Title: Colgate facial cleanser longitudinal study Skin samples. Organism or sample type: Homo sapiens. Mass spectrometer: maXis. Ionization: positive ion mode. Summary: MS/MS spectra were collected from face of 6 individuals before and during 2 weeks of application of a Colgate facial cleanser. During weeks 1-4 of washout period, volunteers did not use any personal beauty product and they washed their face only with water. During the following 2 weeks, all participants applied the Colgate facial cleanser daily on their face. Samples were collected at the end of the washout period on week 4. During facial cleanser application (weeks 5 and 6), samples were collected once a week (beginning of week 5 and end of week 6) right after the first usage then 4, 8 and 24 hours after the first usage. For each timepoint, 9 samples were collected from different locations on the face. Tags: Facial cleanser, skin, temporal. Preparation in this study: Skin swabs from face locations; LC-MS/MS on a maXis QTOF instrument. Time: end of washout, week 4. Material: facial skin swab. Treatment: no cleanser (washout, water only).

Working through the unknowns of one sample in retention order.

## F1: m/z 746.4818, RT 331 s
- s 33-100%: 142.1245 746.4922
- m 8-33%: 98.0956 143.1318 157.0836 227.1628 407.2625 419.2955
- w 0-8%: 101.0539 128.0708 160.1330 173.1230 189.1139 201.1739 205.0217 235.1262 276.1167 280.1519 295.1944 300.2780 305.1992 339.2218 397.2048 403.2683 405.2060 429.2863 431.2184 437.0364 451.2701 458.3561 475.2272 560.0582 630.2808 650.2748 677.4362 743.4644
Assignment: The ion is C42H68NO10+.

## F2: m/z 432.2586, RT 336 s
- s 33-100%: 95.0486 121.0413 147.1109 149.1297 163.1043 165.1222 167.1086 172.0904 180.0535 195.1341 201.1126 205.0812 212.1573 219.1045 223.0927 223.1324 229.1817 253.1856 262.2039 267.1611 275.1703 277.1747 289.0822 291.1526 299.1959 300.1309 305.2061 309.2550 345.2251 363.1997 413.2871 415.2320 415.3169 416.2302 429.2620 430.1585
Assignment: Precursor loses NH3 to 415.2320, C8H13NO5 to 229.1817. Low-mass fragments fit 165.1222 C6H17N2O3+. Formula: undetermined. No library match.

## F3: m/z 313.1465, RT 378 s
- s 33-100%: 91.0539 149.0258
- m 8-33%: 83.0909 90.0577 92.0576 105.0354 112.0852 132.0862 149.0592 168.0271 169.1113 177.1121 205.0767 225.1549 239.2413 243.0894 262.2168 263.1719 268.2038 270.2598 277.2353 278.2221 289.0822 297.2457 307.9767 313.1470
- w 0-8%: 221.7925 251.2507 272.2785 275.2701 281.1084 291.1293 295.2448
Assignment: Best ion formula, uncertain: C20H17N4+. This scan alone may not settle the call.

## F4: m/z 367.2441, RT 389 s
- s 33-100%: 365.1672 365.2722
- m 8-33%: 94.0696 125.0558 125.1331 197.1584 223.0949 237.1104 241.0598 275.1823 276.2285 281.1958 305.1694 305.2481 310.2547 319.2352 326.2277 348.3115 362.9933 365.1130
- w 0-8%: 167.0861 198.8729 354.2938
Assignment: Best ion formula, uncertain: C19H36NaO5+. This ion alone may not settle the call.

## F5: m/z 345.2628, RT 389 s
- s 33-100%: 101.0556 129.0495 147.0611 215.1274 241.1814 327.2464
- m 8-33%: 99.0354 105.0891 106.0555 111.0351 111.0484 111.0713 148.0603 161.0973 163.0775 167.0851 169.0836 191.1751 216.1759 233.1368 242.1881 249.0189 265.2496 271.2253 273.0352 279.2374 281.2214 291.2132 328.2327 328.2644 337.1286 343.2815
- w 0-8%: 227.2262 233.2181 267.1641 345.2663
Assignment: Fragments: 271.2253 C16H31O3+, 241.1814 C14H25O3+, 233.1368 C11H21O5+, 215.1274 C11H19O4+. Best ion formula, uncertain: C19H37O5+. Some main peaks are unassigned, so the spectrum may be mixed.

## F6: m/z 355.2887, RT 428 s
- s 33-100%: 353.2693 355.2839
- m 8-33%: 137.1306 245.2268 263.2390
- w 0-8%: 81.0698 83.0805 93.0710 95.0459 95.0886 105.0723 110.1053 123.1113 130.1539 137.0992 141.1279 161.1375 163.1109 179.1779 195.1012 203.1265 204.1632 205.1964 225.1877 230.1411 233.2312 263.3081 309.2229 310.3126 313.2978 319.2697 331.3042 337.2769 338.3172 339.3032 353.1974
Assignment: Precursor loses 2 H2O to 319.2697. Low-mass fragments fit 141.1279 C9H17O+, 93.0710 C7H9+, 81.0698 C6H9+. Formula: undetermined. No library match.

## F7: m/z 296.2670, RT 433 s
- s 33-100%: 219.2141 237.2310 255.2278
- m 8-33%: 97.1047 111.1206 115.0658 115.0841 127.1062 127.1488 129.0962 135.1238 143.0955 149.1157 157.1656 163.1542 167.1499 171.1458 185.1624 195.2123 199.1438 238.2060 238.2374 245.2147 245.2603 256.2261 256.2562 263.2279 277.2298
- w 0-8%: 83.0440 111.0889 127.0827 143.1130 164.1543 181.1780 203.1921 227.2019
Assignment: Low-mass fragments fit 127.1488 C9H19+. Formula: undetermined. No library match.

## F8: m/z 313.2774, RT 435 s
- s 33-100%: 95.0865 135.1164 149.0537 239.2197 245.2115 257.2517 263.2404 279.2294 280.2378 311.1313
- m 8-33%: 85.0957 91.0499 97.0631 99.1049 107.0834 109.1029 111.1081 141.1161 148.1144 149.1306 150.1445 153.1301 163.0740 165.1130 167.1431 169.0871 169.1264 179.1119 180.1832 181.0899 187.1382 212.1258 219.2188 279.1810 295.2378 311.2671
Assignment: Low-mass fragments fit 95.0865 C7H11+. Formula: undetermined. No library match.

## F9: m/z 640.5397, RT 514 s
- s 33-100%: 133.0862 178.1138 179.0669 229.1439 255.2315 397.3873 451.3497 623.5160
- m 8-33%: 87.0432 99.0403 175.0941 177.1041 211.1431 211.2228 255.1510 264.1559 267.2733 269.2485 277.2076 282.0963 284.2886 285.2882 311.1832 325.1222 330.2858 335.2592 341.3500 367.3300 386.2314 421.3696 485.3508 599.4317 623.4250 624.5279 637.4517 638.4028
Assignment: Precursor loses NH3 to 623.5160. Best ion formula, uncertain: C34H74NO9+. This scan alone may not settle the call.

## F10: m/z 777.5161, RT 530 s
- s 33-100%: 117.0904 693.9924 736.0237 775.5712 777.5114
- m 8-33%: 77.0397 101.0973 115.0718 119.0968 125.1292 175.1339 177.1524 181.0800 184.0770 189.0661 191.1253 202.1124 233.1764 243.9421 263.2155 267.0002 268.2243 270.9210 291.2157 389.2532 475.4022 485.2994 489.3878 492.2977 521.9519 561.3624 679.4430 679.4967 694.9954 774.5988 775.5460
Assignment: Low-mass fragments fit 101.0973 C6H13O+, 77.0397 C6H5+. Formula: undetermined. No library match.

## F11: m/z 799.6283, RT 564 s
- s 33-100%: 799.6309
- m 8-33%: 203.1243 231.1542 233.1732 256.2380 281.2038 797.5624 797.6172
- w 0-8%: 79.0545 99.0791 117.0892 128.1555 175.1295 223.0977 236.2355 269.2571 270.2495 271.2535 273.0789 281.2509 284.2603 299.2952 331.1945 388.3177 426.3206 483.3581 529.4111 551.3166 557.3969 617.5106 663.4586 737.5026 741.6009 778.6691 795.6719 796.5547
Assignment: Low-mass fragments fit 79.0545 C6H7+. Formula: undetermined. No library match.
